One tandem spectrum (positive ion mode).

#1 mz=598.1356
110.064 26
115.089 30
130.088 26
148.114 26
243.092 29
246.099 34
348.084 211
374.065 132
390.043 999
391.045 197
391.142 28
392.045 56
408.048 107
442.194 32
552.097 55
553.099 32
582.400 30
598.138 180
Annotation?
Tentative formulas, best first: C21H32N3O13S2+, score 0.14. It comes off at 261 s.

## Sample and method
Sample origin: Mus musculus
MS platform: impact
Study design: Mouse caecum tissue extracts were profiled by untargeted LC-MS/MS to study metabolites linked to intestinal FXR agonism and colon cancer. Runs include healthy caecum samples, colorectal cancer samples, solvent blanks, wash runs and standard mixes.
Extract: methanol-water (1:1)
Method: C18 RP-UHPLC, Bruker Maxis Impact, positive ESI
Health: healthy
Material: caecum tissue
Project: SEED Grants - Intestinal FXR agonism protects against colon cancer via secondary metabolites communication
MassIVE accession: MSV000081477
